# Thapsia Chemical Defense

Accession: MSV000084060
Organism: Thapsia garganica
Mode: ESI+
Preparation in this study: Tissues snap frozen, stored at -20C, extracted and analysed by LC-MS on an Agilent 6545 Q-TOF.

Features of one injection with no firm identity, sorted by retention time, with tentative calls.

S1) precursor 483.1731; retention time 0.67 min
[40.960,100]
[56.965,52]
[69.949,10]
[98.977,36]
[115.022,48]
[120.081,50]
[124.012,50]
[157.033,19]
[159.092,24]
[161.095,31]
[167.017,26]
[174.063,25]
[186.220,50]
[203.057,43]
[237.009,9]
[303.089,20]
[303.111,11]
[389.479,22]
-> Losses from the precursor: C6H12O6 to 303.111. By mass alone: 120.081 C8H10N+.

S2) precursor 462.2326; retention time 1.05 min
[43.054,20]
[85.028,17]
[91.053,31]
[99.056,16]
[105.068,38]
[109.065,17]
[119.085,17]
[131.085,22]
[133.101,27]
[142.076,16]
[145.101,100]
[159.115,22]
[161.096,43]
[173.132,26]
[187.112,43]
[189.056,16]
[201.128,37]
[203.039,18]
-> Tentative composition C21H36NO10+. Confidence 0.71.
Possible structures for C21H32O10 [M+NH4]+ (probability): Tataroside, CC1=CC2OC(=O)C(C)(O)C2CCC(CO)=CCC1OC1OC(CO)C(O)C(O)C1O 0.15; something else 0.85
Assigned peaks: 43.054 = C3H7+; 85.028 = C4H5O2+; 91.053 = C7H7+; 109.065 = C7H9O+; 119.085 = C9H11+; 131.085 = C10H11+; 133.101 = C10H13+; 142.076 = C11H10+•; 145.101 = C11H13+; 159.115 = C12H15+; 161.096 = C11H13O+; 173.132 = C13H17+; 187.112 = C13H15O+; 201.128 = C14H17O+; 203.039 = C4H11O9+

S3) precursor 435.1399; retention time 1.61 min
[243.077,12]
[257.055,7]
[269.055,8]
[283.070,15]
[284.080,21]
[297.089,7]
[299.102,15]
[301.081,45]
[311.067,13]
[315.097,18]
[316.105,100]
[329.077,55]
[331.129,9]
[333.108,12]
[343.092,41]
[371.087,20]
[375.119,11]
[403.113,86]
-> Losses from the precursor: CH4O to 403.113, C2H4O2 to 375.119. Candidate ion formulas, none certain: C20H23N2O9+ (score 0.35, explains 93%); C23H24NaO7+ (score 0.33, explains 94%).

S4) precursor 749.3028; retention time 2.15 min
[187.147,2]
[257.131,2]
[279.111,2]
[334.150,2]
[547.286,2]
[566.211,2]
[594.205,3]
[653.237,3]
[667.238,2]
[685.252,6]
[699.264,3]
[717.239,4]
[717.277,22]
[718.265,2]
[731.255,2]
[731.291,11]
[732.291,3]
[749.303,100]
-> Likely formula C38H44N4O12 ([M+H]+, ion C38H45N4O12+). Confidence 0.72.
Possible structures for C38H44N4O12 [M+H]+ (probability): COC(=O)CCC1=C(C)C2=NC1C=C1N=C(C=C3NC(=CC4=NC(=C2)C(=O)C4(C)CC(=O)OC)C(=O)C3(C)CC(=O)OC)C(C)(O)C1(O)CCC(=O)OC 0.38; COC(=O)CCc1c(C)c2cc3[nH]c(cc4nc(cc5nc(cc1[nH]2)C(O)(CCC(=O)OC)C5(C)O)C(=O)C4(C)CC(=O)OC)C(=O)C3(C)CC(=O)OC 0.26; something else 0.36
Assigned peaks: 187.147 = C14H19+; 257.131 = C20H17+; 279.111 = C17H15N2O2+; 334.150 = C14H24NO8+; 566.211 = C29H32N3O9+; 594.205 = C30H32N3O10+; 667.238 = C36H35N4O9+; 685.252 = C36H37N4O10+; 699.264 = C37H39N4O10+; 717.277 = C37H41N4O11+; 731.291 = C38H43N4O11+; 749.303 = C38H45N4O12+ precursor

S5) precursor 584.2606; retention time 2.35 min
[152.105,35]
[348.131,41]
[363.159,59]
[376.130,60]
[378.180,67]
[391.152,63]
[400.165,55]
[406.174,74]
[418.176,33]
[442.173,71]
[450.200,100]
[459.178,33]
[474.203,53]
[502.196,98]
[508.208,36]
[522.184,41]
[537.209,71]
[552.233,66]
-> Losses from the precursor: CH4O to 552.233.

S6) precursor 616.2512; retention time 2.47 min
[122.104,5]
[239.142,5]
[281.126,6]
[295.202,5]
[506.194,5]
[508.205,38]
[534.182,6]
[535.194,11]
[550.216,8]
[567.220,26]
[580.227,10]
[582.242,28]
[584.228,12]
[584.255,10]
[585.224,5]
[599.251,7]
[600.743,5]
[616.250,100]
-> Losses from the precursor: 2 H2O to 580.227.

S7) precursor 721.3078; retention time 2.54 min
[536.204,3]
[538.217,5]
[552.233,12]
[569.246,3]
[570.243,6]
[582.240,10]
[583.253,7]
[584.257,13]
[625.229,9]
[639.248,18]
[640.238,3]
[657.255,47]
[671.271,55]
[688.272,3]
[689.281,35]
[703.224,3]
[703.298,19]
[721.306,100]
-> Losses from the precursor: H2O to 703.298, CH4O to 689.281. Candidate ion formulas, none certain: C37H45N4O11+ (score 0.16, explains 97%).

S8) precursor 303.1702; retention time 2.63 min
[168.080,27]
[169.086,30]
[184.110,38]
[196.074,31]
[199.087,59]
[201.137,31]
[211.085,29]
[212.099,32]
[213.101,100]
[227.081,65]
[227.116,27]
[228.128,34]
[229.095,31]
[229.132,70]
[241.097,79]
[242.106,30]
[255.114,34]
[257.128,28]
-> Tentative composition C17H23N2O3+. Confidence 0.59.
Assigned peaks: 168.080 = C12H10N+; 169.086 = C9H13O3+; 199.087 = C12H11N2O+; 201.137 = C13H17N2+; 213.101 = C13H13N2O+; 227.116 = C14H15N2O+; 229.095 = C13H13N2O2+; 229.132 = C14H17N2O+; 241.097 = C14H13N2O2+; 255.114 = C15H15N2O2+; 257.128 = C15H17N2O2+

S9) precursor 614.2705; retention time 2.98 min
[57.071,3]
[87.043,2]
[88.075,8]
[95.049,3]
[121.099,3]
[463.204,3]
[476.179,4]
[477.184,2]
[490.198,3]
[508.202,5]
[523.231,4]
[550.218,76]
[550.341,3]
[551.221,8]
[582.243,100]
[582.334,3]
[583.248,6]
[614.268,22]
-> Losses from the precursor: CH4O to 582.243. By mass alone: 88.075 C4H10NO+.

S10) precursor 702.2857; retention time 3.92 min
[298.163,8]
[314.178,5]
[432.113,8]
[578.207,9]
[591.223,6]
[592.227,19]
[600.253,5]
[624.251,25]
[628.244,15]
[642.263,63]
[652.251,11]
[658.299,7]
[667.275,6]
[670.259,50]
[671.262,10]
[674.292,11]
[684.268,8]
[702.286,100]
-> Losses from the precursor: CO to 674.292, CH4O to 670.259, C2H4O2 to 642.263.

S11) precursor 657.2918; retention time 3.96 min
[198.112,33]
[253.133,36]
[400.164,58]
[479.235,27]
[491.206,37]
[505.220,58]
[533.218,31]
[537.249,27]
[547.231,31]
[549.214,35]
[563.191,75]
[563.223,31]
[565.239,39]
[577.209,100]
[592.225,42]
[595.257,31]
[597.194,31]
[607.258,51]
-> Likely formula C36H40N4O8 ([M+H]+, ion C36H41N4O8+). Likely class: Tetrapyrroles and derivatives. A better scan would help confirm this. Confidence 0.90.
Assigned peaks: 198.112 = C10H16NO3+; 253.133 = C16H17N2O+; 400.164 = C24H22N3O3+; 549.214 = C34H31NO6+•; 563.191 = C34H29NO7+•; 577.209 = C33H29N4O6+; 595.257 = C34H35N4O6+; 607.258 = C35H35N4O6+

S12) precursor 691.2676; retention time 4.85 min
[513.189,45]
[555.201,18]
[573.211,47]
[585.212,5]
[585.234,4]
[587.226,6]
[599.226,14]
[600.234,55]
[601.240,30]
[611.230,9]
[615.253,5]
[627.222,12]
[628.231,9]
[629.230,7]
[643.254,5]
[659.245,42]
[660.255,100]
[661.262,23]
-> Tentative composition C37H40N4NaO8+. This ion alone may not settle the call. Confidence 0.51.
Assigned peaks: 643.254 = C36H36N4NaO6+; 659.245 = C36H36N4NaO7+; 660.255 = C36H37N4NaO7+•; 661.262 = C36H38N4NaO7+

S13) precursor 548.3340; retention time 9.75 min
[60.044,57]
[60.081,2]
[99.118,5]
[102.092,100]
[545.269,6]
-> By mass alone: 102.092 C5H12NO+, 60.044 C2H6NO+. Candidate ion formulas, none certain: C27H51NO8P+ (score 0.23, explains 80%).
